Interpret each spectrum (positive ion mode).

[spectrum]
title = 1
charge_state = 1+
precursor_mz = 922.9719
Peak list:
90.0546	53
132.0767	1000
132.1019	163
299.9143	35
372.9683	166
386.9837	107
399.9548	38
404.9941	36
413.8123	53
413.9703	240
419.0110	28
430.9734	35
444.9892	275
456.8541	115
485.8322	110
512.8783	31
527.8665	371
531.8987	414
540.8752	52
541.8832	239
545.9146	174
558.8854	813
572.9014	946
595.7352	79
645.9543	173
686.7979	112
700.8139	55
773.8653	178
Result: Fragments with one fitting formula: 132.1019 C6H14NO2+, 90.0546 C3H8NO2+. No formula scored well. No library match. RT = 143 s

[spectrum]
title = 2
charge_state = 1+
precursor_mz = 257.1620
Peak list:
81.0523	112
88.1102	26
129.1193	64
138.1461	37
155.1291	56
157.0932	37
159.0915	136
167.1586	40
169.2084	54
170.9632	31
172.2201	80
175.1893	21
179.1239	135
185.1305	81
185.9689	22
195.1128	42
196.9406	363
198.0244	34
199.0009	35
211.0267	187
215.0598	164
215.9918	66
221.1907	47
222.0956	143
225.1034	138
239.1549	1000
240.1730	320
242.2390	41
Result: Fragments with one fitting formula: 155.1291 C7H15N4+. No formula scored well. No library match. RT = 256 s

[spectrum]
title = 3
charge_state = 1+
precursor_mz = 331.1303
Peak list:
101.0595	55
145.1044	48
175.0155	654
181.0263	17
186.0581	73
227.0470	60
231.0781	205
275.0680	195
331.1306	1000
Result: Precursor loses C4H8 to 275.0680. Tentative composition C15H24O6P+. RT = 279 s.
Structure candidates for C15H23O6P [M+H]+, most likely first: CCCCOP(=O)(OCC1(CO)COC1)Oc1ccccc1 (in silico) (15%) | something else (85%)

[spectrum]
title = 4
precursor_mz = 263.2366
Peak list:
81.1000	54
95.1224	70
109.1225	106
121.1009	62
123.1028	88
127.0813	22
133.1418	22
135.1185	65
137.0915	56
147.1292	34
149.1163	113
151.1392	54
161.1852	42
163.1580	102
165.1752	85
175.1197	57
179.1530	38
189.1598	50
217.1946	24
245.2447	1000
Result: Tentative composition C18H31O+. A better scan would help confirm this. Some main peaks are unassigned, so the spectrum may be mixed. RT = 356 s

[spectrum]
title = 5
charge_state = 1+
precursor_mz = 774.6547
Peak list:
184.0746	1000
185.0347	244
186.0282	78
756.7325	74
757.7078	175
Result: Ion formula C44H90N2O6P+; adduct and structure open. What was isolated is the M+1 isotope of that ion. RT = 1350 s

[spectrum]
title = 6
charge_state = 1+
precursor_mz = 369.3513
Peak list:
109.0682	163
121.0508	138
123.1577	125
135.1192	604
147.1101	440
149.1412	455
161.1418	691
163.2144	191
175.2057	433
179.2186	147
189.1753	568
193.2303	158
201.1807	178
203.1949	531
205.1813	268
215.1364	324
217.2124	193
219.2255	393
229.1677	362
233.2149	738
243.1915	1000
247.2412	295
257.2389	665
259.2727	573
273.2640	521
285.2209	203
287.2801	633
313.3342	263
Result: Tentative composition C27H45+. A better scan would help confirm this. Some main peaks are unassigned, so the spectrum may be mixed. RT = 1539 s

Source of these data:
Species: Homo sapiens
Preparation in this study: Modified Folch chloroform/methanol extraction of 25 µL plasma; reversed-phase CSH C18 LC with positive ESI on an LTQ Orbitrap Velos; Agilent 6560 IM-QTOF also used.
Run details: material: plasma; method: LC-MS positive mode, Orbitrap Velos, CSH column; extract: modified Folch chloroform/methanol
Project: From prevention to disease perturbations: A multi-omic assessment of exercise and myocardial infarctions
